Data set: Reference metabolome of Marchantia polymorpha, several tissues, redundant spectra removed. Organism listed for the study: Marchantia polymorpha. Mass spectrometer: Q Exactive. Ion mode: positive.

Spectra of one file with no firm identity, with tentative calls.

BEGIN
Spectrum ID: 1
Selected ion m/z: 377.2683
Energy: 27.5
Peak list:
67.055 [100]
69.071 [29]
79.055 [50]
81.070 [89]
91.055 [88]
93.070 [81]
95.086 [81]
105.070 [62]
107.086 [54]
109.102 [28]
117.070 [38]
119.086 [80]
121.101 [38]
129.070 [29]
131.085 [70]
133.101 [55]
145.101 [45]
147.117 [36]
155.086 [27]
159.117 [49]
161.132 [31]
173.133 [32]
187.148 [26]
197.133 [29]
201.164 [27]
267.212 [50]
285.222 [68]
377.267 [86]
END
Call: By mass alone: 173.133 C13H17+, 161.132 C12H17+, 159.117 C12H15+, 155.086 C12H11+, 145.101 C11H13+, 131.085 C10H11+, 129.070 C10H9+, 121.101 C9H13+, 119.086 C9H11+, 117.070 C9H9+, 109.102 C8H13+, 107.086 C8H11+, 105.070 C8H9+, 95.086 C7H11+, 93.070 C7H9+, 91.055 C7H7+, 81.070 C6H9+, 79.055 C6H7+, 69.071 C5H9+. Commonly read as 91.055 (benzyl or tropylium), though other structures fit. No confident formula. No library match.

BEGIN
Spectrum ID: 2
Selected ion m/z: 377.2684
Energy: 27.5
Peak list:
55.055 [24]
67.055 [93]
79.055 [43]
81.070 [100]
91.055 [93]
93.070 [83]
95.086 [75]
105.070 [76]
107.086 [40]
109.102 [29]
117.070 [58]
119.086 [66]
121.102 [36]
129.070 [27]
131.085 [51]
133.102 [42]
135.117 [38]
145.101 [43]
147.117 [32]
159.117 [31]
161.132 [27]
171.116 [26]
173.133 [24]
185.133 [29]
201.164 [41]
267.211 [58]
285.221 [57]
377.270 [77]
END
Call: Likely the lipid MG 20:5 (C23H36O4, [M+H]+). Estimated probability 0.75.
Peak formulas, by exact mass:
377.270: precursor
285.221: C20H29O+ (C3H8O3 lost)
267.211: C20H27+
201.164: C15H21+
185.133: C14H17+
173.133: C13H17+
171.116: C13H15+
161.132: C12H17+
159.117: C12H15+
147.117: C11H15+
145.101: C11H13+
135.117: C10H15+
133.102: C10H13+
131.085: C10H11+
129.070: C10H9+
121.102: C9H13+
119.086: C9H11+
117.070: C9H9+
109.102: C8H13+
107.086: C8H11+
105.070: C8H9+
95.086: C7H11+
93.070: C7H9+
91.055: C7H7+
81.070: C6H9+
79.055: C6H7+
67.055: C5H7+
55.055: C4H7+

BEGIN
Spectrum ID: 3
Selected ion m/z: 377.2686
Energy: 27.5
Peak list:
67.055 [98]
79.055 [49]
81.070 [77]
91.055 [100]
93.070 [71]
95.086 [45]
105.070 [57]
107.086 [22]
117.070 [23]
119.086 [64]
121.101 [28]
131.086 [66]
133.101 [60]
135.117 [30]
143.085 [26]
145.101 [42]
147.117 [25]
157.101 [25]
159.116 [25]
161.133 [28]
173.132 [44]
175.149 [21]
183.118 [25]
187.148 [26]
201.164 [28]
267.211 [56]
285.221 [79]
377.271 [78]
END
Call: Likely the lipid MG 20:5 (C23H36O4, [M+H]+). Estimated probability 0.76.
Peak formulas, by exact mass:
377.271: precursor
267.211: C20H27+
201.164: C15H21+
187.148: C14H19+
183.118: C14H15+
175.149: C13H19+
173.132: C13H17+
161.133: C12H17+
159.116: C12H15+
157.101: C12H13+
147.117: C11H15+
145.101: C11H13+
143.085: C11H11+
135.117: C10H15+
133.101: C10H13+
131.086: C10H11+
121.101: C9H13+
119.086: C9H11+
117.070: C9H9+
107.086: C8H11+
105.070: C8H9+
95.086: C7H11+
93.070: C7H9+
91.055: C7H7+
81.070: C6H9+
79.055: C6H7+
67.055: C5H7+

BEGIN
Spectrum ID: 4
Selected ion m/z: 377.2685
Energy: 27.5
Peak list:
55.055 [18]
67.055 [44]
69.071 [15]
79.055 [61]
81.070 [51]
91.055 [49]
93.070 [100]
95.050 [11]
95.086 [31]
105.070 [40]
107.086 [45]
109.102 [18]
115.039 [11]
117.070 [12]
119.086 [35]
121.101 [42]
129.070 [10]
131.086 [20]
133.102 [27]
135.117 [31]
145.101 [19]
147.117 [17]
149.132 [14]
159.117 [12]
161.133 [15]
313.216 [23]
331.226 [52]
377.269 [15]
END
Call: Ion formula probably C23H37O4+.
Peak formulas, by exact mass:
377.269: precursor
313.216: C21H29O2+ (C2H8O2 lost)
161.133: C12H17+
159.117: C12H15+
149.132: C11H17+
147.117: C11H15+
145.101: C11H13+
135.117: C10H15+
133.102: C10H13+
131.086: C10H11+
129.070: C10H9+
121.101: C9H13+
119.086: C9H11+
117.070: C9H9+
115.039: C5H7O3+
109.102: C8H13+
107.086: C8H11+
105.070: C8H9+
95.086: C7H11+
95.050: C6H7O+
93.070: C7H9+
91.055: C7H7+
81.070: C6H9+
79.055: C6H7+
69.071: C5H9+
67.055: C5H7+
55.055: C4H7+

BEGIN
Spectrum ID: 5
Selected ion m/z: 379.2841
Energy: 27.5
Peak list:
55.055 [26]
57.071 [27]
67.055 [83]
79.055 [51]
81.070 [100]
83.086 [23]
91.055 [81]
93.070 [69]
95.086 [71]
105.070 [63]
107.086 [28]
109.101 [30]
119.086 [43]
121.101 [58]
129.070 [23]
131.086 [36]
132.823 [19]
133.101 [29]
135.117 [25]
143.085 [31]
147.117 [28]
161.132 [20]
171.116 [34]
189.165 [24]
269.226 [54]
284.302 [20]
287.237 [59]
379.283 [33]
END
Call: Tentatively the lipid MG 20:4 (C23H38O4, [M+H]+). Estimated probability 0.53.
Peak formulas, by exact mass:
379.283: precursor
287.237: C20H31O+ (C3H8O3 lost)
269.226: C20H29+
189.165: C14H21+
161.132: C12H17+
147.117: C11H15+
143.085: C11H11+
135.117: C10H15+
133.101: C10H13+
131.086: C10H11+
129.070: C10H9+
121.101: C9H13+
119.086: C9H11+
109.101: C8H13+
107.086: C8H11+
105.070: C8H9+
95.086: C7H11+
93.070: C7H9+
91.055: C7H7+
83.086: C6H11+
81.070: C6H9+
79.055: C6H7+
67.055: C5H7+
57.071: C4H9+
55.055: C4H7+

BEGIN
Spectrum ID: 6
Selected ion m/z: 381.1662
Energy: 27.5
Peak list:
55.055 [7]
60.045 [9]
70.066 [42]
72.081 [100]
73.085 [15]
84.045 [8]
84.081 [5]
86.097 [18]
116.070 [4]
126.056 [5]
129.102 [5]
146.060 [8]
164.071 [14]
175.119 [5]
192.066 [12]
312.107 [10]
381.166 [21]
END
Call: By mass alone: 146.060 C9H8NO+, 86.097 C5H12N+, 84.045 C4H6NO+, 72.081 C4H10N+, 70.066 C4H8N+. Commonly read as 86.097 (leucine or isoleucine immonium), 70.066 (proline immonium), though other structures fit. Tentative formulas, best first: C18H25N2O7+ 0.09. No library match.

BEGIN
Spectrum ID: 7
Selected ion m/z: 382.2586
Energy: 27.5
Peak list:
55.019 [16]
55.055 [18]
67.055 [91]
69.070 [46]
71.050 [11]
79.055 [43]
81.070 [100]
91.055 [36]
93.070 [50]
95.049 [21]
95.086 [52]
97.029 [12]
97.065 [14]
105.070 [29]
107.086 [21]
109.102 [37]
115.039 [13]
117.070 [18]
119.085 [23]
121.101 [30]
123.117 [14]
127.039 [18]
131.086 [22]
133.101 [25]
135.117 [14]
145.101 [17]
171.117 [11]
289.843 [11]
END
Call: Likely formula C21H32O5 ([M+NH4]+, ion C21H36NO5+). Estimated probability 0.84.
Peak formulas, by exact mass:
171.117: C13H15+
145.101: C11H13+
135.117: C10H15+
133.101: C10H13+
131.086: C10H11+
127.039: C6H7O3+
123.117: C9H15+
121.101: C9H13+
119.085: C9H11+
117.070: C9H9+
115.039: C5H7O3+
109.102: C8H13+
107.086: C8H11+
105.070: C8H9+
97.065: C6H9O+
97.029: C5H5O2+
95.086: C7H11+
95.049: C6H7O+
93.070: C7H9+
91.055: C7H7+
81.070: C6H9+
79.055: C6H7+
71.050: C4H7O+
69.070: C5H9+
67.055: C5H7+
55.055: C4H7+
55.019: C3H3O+

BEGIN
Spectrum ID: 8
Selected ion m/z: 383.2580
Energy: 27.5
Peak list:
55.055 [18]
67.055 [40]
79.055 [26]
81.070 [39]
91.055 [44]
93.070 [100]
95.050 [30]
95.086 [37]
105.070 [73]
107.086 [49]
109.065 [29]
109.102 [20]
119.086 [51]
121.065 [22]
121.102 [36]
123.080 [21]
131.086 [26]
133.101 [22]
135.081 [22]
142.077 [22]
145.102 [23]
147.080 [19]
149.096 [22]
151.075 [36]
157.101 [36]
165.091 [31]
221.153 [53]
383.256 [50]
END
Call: By mass alone: 165.091 C10H13O2+, 157.101 C12H13+, 147.080 C10H11O+, 145.102 C11H13+, 135.081 C9H11O+, 133.101 C10H13+, 131.086 C10H11+, 123.080 C8H11O+, 121.102 C9H13+, 121.065 C8H9O+, 119.086 C9H11+, 109.102 C8H13+, 109.065 C7H9O+, 107.086 C8H11+, 105.070 C8H9+, 95.086 C7H11+, 95.050 C6H7O+, 93.070 C7H9+, 91.055 C7H7+, 81.070 C6H9+, 79.055 C6H7+, 67.055 C5H7+. Commonly read as 91.055 (benzyl or tropylium), though other structures fit. No confident formula. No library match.

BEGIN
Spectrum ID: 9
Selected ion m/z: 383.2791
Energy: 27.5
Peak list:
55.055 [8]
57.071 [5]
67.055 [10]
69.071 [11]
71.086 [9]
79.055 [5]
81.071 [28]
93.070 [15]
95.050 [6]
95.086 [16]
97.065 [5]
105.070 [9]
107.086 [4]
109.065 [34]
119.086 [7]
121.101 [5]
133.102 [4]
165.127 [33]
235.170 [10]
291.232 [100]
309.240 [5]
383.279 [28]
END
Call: Likely formula C22H38O5 ([M+H]+, ion C22H39O5+). Class: Fatty Acyls. Estimated probability 0.94.
Peak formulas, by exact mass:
383.279: precursor
235.170: C15H23O2+
165.127: C11H17O+
133.102: C10H13+
121.101: C9H13+
119.086: C9H11+
109.065: C7H9O+
107.086: C8H11+
105.070: C8H9+
97.065: C6H9O+
95.086: C7H11+
95.050: C6H7O+
93.070: C7H9+
81.071: C6H9+
79.055: C6H7+
71.086: C5H11+
69.071: C5H9+
67.055: C5H7+
57.071: C4H9+
55.055: C4H7+

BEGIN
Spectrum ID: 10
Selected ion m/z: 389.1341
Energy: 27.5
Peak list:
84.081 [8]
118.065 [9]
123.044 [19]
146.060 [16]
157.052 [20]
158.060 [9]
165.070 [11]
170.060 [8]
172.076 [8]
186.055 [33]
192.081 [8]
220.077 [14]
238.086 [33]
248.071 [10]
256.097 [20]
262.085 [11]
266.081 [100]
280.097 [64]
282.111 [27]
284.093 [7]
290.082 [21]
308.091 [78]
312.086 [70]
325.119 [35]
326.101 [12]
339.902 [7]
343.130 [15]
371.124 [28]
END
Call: Likely formula C19H20N2O7 ([M+H]+, ion C19H21N2O7+). Estimated probability 0.92.
Peak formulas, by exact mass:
371.124: C19H19N2O6+ (H2O lost)
343.130: C18H19N2O5+ (CH2O2 lost)
325.119: C18H17N2O4+ (CH2O2 + H2O lost)
312.086: C17H14NO5+ (C2H7NO2 lost)
308.091: C15H16O7+•
290.082: C18H12NO3+ (CH9NO4 lost)
284.093: C16H14NO4+
282.111: C14H18O6+•
280.097: C17H14NO3+
262.085: C14H14O5+•
256.097: C15H14NO3+
248.071: C16H10NO2+
220.077: C15H10NO+
192.081: C14H10N+
186.055: C11H8NO2+
172.076: C11H10NO+
170.060: C11H8NO+
165.070: C13H9+
158.060: C10H8NO+
157.052: C10H7NO+•
146.060: C9H8NO+
123.044: C7H7O2+
118.065: C8H8N+
84.081: C5H10N+

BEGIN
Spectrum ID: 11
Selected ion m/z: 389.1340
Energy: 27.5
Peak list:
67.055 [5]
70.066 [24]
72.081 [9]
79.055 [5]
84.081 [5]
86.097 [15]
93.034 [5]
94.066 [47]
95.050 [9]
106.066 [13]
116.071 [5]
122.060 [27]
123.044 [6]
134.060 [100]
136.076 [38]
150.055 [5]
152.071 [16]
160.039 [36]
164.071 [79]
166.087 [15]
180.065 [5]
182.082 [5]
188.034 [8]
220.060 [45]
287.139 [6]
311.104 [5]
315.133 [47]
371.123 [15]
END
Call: Ion formula probably C19H21N2O7+. Estimated probability 0.59.
Peak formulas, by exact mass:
311.104: C17H15N2O4+ (C2H6O3 lost)
287.139: C16H19N2O3+
220.060: C11H10NO4+
188.034: C10H6NO3+
182.082: C9H12NO3+
180.065: C9H10NO3+
166.087: C9H12NO2+
164.071: C9H10NO2+
160.039: C9H6NO2+
152.071: C8H10NO2+
150.055: C8H8NO2+
136.076: C8H10NO+
134.060: C8H8NO+
123.044: C7H7O2+
122.060: C7H8NO+
116.071: C5H10NO2+
106.066: C7H8N+
95.050: C6H7O+
94.066: C6H8N+
93.034: C6H5O+
86.097: C5H12N+
84.081: C5H10N+
79.055: C6H7+
72.081: C4H10N+
70.066: C4H8N+
67.055: C5H7+

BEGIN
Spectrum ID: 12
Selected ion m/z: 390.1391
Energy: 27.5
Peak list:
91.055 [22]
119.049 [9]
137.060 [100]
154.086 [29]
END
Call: Ion formula probably C16H24NO10+. Estimated probability 0.79.
Peak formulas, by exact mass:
154.086: C8H12NO2+
137.060: C8H9O2+
119.049: C8H7O+
91.055: C7H7+

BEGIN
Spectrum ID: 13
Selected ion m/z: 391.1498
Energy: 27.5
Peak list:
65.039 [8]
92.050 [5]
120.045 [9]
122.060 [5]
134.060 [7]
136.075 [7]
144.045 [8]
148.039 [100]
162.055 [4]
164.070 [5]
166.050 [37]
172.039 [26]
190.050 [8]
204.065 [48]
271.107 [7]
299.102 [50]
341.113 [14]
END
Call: Ion formula probably C19H23N2O7+. Estimated probability 0.59.
Peak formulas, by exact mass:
204.065: C11H10NO3+
190.050: C10H8NO3+
172.039: C10H6NO2+
166.050: C8H8NO3+
164.070: C9H10NO2+
162.055: C9H8NO2+
148.039: C8H6NO2+
144.045: C9H6NO+
136.075: C8H10NO+
134.060: C8H8NO+
122.060: C7H8NO+
120.045: C7H6NO+
92.050: C6H6N+
65.039: C5H5+

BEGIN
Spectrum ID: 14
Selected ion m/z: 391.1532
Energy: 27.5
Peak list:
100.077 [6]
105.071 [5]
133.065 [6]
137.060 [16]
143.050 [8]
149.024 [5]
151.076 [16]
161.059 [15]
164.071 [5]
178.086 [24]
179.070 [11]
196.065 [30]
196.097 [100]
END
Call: Tentative formulas, best first: C18H24N4O4P+ 0.09. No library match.

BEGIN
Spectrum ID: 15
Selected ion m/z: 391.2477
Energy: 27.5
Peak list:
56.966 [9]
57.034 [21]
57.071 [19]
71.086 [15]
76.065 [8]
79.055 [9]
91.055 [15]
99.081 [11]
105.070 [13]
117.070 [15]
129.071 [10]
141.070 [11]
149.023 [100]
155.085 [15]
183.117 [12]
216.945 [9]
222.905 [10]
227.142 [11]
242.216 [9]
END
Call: Likely formula C23H34O5 ([M+H]+, ion C23H35O5+). Estimated probability 0.70.
Peak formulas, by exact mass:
183.117: C14H15+
155.085: C12H11+
149.023: C8H5O3+
141.070: C11H9+
129.071: C10H9+
117.070: C9H9+
105.070: C8H9+
99.081: C6H11O+
91.055: C7H7+
79.055: C6H7+
71.086: C5H11+
57.071: C4H9+
57.034: C3H5O+
Ranked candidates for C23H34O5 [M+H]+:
CCCCCC(O)C(O)C=Cc1ccccc1C=CC(O)CCCC(=O)OC (0.16)
CCCCCC(O)C=Cc1ccccc1C=CC(O)C(O)CCCC(=O)OC (0.12)
CCCCCC(O)C=Cc1cccc(C=CC(O)C(O)CCCC(=O)OC)c1 (0.05)
CCCCCC(C=CC1C=CC(=O)C1CC=CCCCC(=O)OC)OC(C)=O (0.04)
none of these (0.63)
